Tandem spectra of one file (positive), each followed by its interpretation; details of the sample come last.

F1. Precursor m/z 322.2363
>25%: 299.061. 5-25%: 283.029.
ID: Reads as siloxane background ion. Estimated probability 0.95. Elutes at 314 s.

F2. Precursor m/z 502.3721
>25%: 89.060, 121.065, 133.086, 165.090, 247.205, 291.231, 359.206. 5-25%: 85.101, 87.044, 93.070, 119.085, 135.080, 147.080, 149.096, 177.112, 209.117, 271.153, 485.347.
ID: [M+NH4]+ of C27H48O7; a weak lead is CCCCCCCCCc1ccc(OCCOCCOCCOCCOCCOCCO)cc1 or something close to it. Estimated probability 0.51. Elutes at 338 s.
Candidates for C27H48O7 [M+NH4]+, with the chance of each: CCCCCCC(C)(C)c1ccc(OCCOCCOCCOCCOCCOCCO)cc1, p=0.21; CCCCCCCCCc1ccc(OCCOCCOCCOCCOCCOCCO)cc1, p=0.14; not listed, p=0.65
Annotated peaks: 85.101: C6H13+; 87.044: C4H7O2+; 93.070: C7H9+; 119.085: C9H11+; 121.065: C8H9O+; 135.080: C9H11O+; 147.080: C10H11O+; 149.096: C10H13O+; 165.090: C10H13O2+; 209.117: C12H17O3+; 247.205: C17H27O+; 271.153: C14H23O5+; 359.206: C18H31O7+; 485.347: C27H49O7+

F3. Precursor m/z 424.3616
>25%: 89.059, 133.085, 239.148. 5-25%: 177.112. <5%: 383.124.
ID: Likely Laureth-5, CCCCCCCCCCCCOCCOCCOCCOCCOCCO or a close isomer (C22H46O6, [M+NH4]+). Likely class: Organooxygen compounds. Estimated probability 0.77. Elutes at 344 s.
Candidates for C22H46O6 [M+NH4]+, with the chance of each: Laureth-5, CCCCCCCCCCCCOCCOCCOCCOCCOCCO, p=0.48; CCCCCCCCCCC(C)OCCOCCOCCOCCOCCO, p=0.17; CCCCCCCCCC(CC)OCCOCCOCCOCCOCCO, p=0.09; CCCCCCCC(CCCC)OCCOCCOCCOCCOCCO, p=0.04; not listed, p=0.22
Annotated peaks: 239.148: C10H23O6+

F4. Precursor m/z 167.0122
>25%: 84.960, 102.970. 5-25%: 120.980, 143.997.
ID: Reads as inorganic or metal-containing ion. Estimated probability 0.80. Elutes at 312 s.

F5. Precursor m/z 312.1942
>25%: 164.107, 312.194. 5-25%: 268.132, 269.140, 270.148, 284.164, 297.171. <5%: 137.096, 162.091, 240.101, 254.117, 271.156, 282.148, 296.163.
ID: [M+H]+ of C20H25NO2; a weak lead is CC1=CC(=O)C(C(C)C)=CC1=Nc1cc(C(C)C)c(O)cc1C or something close to it. Estimated probability 0.51. Elutes at 329 s.
Candidates for C20H25NO2 [M+H]+, with the chance of each: CC1=CC(=O)C(C(C)C)=CC1=Nc1cc(C(C)C)c(O)cc1C, p=0.41; not listed, p=0.59
Annotated peaks: 137.096: C9H13O+; 162.091: C10H12NO+; 164.107: C10H14NO+; 240.101: C15H14NO2+; 254.117: C16H16NO2+; 268.132: C17H18NO2+; 269.140: C17H19NO2+•; 270.148: C17H20NO2+; 282.148: C18H20NO2+; 284.164: C18H22NO2+; 296.163: C19H22NO2+; 297.171: C19H23NO2+•; 312.194: C20H26NO2+ (precursor)

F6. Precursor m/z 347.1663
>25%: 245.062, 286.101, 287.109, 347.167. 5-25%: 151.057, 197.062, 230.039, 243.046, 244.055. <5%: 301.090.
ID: Ranked ion formulas (unconfirmed): C20H27O3S+ (score 0.34, explains 78%). Elutes at 334 s.

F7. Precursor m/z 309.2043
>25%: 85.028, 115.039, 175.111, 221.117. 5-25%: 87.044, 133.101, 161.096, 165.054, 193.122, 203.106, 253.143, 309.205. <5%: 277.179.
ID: Ion C18H29O4+, likely [M+H]+ of C18H28O4; structure open. Estimated probability 0.84. Elutes at 308 s.
Annotated peaks: 85.028: C4H5O2+; 87.044: C4H7O2+; 115.039: C5H7O3+; 133.101: C10H13+; 161.096: C11H13O+; 165.054: C9H9O3+; 175.111: C12H15O+; 193.122: C12H17O2+; 221.117: C13H17O3+; 253.143: C14H21O4+; 277.179: C17H25O3+; 309.205: C18H29O4+ (precursor)

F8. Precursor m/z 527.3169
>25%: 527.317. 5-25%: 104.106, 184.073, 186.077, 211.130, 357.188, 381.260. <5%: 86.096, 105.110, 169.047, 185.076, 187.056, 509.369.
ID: [M+Na]+ of C26H48O9; a weak lead is Rha-C10-C10, CCCCCCCC(CC(=O)O)OC(=O)CC(CCCCCCC)OC1OC(C)C(O)C(O)C1O or something close to it. Estimated probability 0.56. Elutes at 332 s.
Candidates for C26H48O9 [M+Na]+, with the chance of each: Rha-C10-C10, CCCCCCCC(CC(=O)O)OC(=O)CC(CCCCCCC)OC1OC(C)C(O)C(O)C1O, p=0.56; not listed, p=0.44
Annotated peaks: 169.047: C6H10NaO4+; 184.073: C9H12O4+•; 187.056: C6H12NaO5+; 211.130: C10H20NaO3+; 357.188: C16H30NaO7+; 381.260: C20H38NaO5+; 527.317: C26H48NaO9+ (precursor)

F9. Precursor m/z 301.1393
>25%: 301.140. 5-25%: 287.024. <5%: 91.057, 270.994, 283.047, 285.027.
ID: Ion formula probably C16H22NaO4+. This scan alone may not settle the call. Elutes at 330 s.

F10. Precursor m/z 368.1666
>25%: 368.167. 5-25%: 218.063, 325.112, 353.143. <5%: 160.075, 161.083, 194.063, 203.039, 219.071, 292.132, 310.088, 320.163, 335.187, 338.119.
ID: Ion C22H26NO2S+, likely [M+H]+ of C22H25NO2S; structure open. Estimated probability 0.81. Elutes at 334 s.
Annotated peaks: 160.075: C10H10NO+; 194.063: C10H12NOS+; 218.063: C12H12NOS+; 219.071: C12H13NOS+•; 292.132: C19H18NO2+; 310.088: C18H16NO2S+; 320.163: C21H22NO2+; 325.112: C19H19NO2S+•; 335.187: C22H25NO2+•; 338.119: C20H20NO2S+; 353.143: C21H23NO2S+•; 368.167: C22H26NO2S+ (precursor)

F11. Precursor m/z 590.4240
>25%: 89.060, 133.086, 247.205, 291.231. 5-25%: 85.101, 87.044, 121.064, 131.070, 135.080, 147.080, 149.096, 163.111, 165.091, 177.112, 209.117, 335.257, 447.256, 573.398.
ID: [M+NH4]+ of C31H56O9; a weak lead is CCCCCCCCCc1ccc(OCCOCCOCCOCCOCCOCCOCCOCCO)cc1 or something close to it. Estimated probability 0.52. Elutes at 336 s.
Candidates for C31H56O9 [M+NH4]+, with the chance of each: CCCCCCCCCc1ccc(OCCOCCOCCOCCOCCOCCOCCOCCO)cc1, p=0.30; CCCCCCC(C)(C)c1ccc(OCCOCCOCCOCCOCCOCCOCCOCCO)cc1, p=0.20; not listed, p=0.50
Annotated peaks: 85.101: C6H13+; 87.044: C4H7O2+; 121.064: C8H9O+; 131.070: C6H11O3+; 135.080: C9H11O+; 147.080: C10H11O+; 149.096: C10H13O+; 163.111: C11H15O+; 165.091: C10H13O2+; 209.117: C12H17O3+; 247.205: C17H27O+; 291.231: C19H31O2+; 447.256: C22H39O9+; 573.398: C31H57O9+

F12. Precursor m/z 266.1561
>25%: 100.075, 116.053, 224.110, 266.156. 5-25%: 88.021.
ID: Ion C15H24NOS+, likely [M+H]+ of C15H23NOS; structure open. Estimated probability 0.74. Elutes at 343 s.
Annotated peaks: 88.021: C3H6NS+; 100.075: C5H10NO+; 116.053: C5H10NS+; 224.110: C12H18NOS+; 266.156: C15H24NOS+ (precursor)

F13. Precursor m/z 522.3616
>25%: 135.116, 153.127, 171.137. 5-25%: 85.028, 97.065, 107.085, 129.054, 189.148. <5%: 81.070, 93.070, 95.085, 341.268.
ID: Likely Rha-C10-C10, CCCCCCCC(CC(=O)O)OC(=O)CC(CCCCCCC)OC1OC(C)C(O)C(O)C1O or a close isomer (C26H48O9, [M+NH4]+). Estimated probability 0.76. Elutes at 332 s.
Candidates for C26H48O9 [M+NH4]+, with the chance of each: Rha-C10-C10, CCCCCCCC(CC(=O)O)OC(=O)CC(CCCCCCC)OC1OC(C)C(O)C(O)C1O, p=0.76; not listed, p=0.24
Annotated peaks: 81.070: C6H9+; 85.028: C4H5O2+; 93.070: C7H9+; 95.085: C7H11+; 97.065: C6H9O+; 107.085: C8H11+; 129.054: C6H9O3+; 135.116: C10H15+; 153.127: C10H17O+; 171.137: C10H19O2+; 189.148: C10H21O3+; 341.268: C20H37O4+

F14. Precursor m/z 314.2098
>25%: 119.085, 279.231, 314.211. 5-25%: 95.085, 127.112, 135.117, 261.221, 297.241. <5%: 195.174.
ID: Composition C20H28NO2+; not identified further. This scan alone may not settle the call. Estimated probability 0.96. Elutes at 336 s.
Annotated peaks: 95.085: C7H11+; 119.085: C9H11+; 127.112: C8H15O+; 135.117: C10H15+; 195.174: C13H23O+; 314.211: C20H28NO2+ (precursor)

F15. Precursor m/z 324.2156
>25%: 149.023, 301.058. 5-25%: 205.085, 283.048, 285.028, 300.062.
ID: Composition C18H30NO4+; not identified further. Likely class: Benzene and substituted derivatives. This scan alone may not settle the call. Estimated probability 0.98. Elutes at 329 s.
Candidates for C18H26O4 [M+NH4]+, with the chance of each: Dipentyl phthalate, CCCCCOC(=O)c1ccccc1C(=O)OCCCCC, p=0.10; not listed, p=0.90
Annotated peaks: 149.023: C8H5O3+

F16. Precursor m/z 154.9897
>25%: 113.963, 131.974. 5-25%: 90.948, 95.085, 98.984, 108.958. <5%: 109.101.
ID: Reads as iron adduct ion (FeC4H7N2O+). Estimated probability 0.92. Elutes at 323 s.

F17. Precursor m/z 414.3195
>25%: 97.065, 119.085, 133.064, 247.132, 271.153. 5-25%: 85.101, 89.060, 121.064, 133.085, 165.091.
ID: Ion C23H44NO5+, likely [M+NH4]+ of C23H40O5; structure open. Likely class: Phenol ethers. Estimated probability 0.99. Elutes at 339 s.
Candidates for C23H40O5 [M+NH4]+, with the chance of each: nonoxynol 4, CCCCCCCCCc1ccc(OCCOCCOCCOCCO)cc1, p=0.28; CCCCCCC(C)(C)c1ccc(OCCOCCOCCOCCO)cc1, p=0.24; not listed, p=0.48
Annotated peaks: 85.101: C6H13+; 97.065: C6H9O+; 119.085: C9H11+; 121.064: C8H9O+; 133.064: C9H9O+; 165.091: C10H13O2+; 271.153: C14H23O5+

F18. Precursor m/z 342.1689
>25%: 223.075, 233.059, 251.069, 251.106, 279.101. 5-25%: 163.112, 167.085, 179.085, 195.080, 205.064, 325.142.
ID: Ion C20H24NO4+, likely [M+NH4]+ of C20H20O4; structure open. Estimated probability 0.99. Elutes at 311 s.
Candidates for C20H20O4 [M+NH4]+, with the chance of each: diethyl (E)-2,3-diphenylbut-2-enedioate, CCOC(=O)C(=C(C(=O)OCC)c1ccccc1)c1ccccc1, p=0.50; diethyl 9,10-dihydrophenanthrene-4,5-dicarboxylate, CCOC(=O)c1cccc2c1-c1c(cccc1C(=O)OCC)CC2, p=0.03; not listed, p=0.47
Annotated peaks: 163.112: C11H15O+; 167.085: C13H11+; 179.085: C14H11+; 195.080: C14H11O+; 223.075: C15H11O2+; 251.106: C17H15O2+; 279.101: C18H15O3+; 325.142: C20H21O4+

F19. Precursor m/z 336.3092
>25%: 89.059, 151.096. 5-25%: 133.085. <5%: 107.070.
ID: Likely Triethylene Glycol Monododecyl Ether, CCCCCCCCCCCCOCCOCCOCCO or a close isomer (C18H38O4, [M+NH4]+). Estimated probability 0.78. Elutes at 344 s.
Candidates for C18H38O4 [M+NH4]+, with the chance of each: Triethylene Glycol Monododecyl Ether, CCCCCCCCCCCCOCCOCCOCCO, p=0.78; 2-[2-(2-dodecan-2-yloxyethoxy)ethoxy]ethanol, CCCCCCCCCCC(C)OCCOCCOCCO, p=0.05; 2-[2-(2-dodecan-3-yloxyethoxy)ethoxy]ethanol, CCCCCCCCCC(CC)OCCOCCOCCO, p=0.04; not listed, p=0.13
Annotated peaks: 107.070: C4H11O3+; 151.096: C6H15O4+

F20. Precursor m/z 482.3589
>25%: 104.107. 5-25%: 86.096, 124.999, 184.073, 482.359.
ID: Likely the lipid LPC O-16:0 (C24H52NO6P, [M+H]+). Estimated probability 0.84. Elutes at 310 s.
Annotated peaks: 86.096: C5H12N+; 104.107: C5H14NO+; 124.999: C2H6O4P+; 184.073: C5H15NO4P+; 482.359: C24H53NO6P+ (precursor)

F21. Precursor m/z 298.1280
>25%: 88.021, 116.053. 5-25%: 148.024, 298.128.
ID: Ion formula probably C15H24NOS2+. Estimated probability 0.51. Elutes at 310 s.
Annotated peaks: 88.021: C3H6NS+; 116.053: C5H10NS+; 148.024: C5H10NS2+; 298.128: C15H24NOS2+ (precursor)

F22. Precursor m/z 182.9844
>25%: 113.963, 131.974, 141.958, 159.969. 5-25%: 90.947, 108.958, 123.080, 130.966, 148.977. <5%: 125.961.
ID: Reads as inorganic or metal-containing ion. Estimated probability 0.80. Elutes at 335 s.

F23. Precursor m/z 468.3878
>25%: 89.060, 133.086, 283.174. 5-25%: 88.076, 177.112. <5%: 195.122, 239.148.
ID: Ion C24H54NO7+, likely [M+NH4]+ of C24H50O7; structure open. Estimated probability 0.84. Elutes at 343 s.
Candidates for C24H50O7 [M+NH4]+, with the chance of each: Hexaethylene glycol monododecyl ether, CCCCCCCCCCCCOCCOCCOCCOCCOCCOCCO, p=0.38; CCCCCCCCCCC(C)OCCOCCOCCOCCOCCOCCO (in silico), p=0.05; not listed, p=0.57
Annotated peaks: 195.122: C8H19O5+; 239.148: C10H23O6+; 283.174: C12H27O7+

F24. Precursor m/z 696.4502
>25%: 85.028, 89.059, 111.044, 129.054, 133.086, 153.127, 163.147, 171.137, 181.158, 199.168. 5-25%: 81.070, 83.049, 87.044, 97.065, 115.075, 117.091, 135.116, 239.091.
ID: [M+NH4]+ of C34H62O13; a weak lead is CCCCCCCCCC(CC(=O)OC(CCCCCCC)CC(=O)O)OC1OC(C)C(O)C(O)C1OC1OC(C)C(O)C(O)C1O or something close to it. Estimated probability 0.52. Elutes at 342 s.
Candidates for C34H62O13 [M+NH4]+, with the chance of each: CCCCCCCCCC(CC(=O)OC(CCCCCCC)CC(=O)O)OC1OC(C)C(O)C(O)C1OC1OC(C)C(O)C(O)C1O, p=0.07; CCCCCCCCCC(CC(=O)O)OC(=O)CC(CCCCCCC)OC1OC(C)C(O)C(O)C1OC1OC(C)C(O)C(O)C1O, p=0.05; not listed, p=0.88
Annotated peaks: 81.070: C6H9+; 83.049: C5H7O+; 85.028: C4H5O2+; 87.044: C4H7O2+; 89.059: C4H9O2+; 97.065: C6H9O+; 111.044: C6H7O2+; 115.075: C6H11O2+; 117.091: C6H13O2+; 129.054: C6H9O3+; 133.086: C6H13O3+; 135.116: C10H15+; 153.127: C10H17O+; 163.147: C12H19+; 171.137: C10H19O2+; 181.158: C12H21O+; 199.168: C12H23O2+; 239.091: C12H15O5+

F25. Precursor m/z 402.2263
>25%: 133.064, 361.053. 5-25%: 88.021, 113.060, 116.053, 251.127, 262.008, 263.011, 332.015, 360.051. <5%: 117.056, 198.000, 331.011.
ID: Composition C23H32NO5+; not identified further. This scan alone may not settle the call. Much of the strong signal is not assigned to this ion. Elutes at 309 s.

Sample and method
Species: Homo sapiens
MS platform: Q Exactive
Extract: methanol-water (1:1)
Method: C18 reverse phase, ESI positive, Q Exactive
Clinical group: no disease reported
Material: tooth powder
Study: phase2 1000 teeth
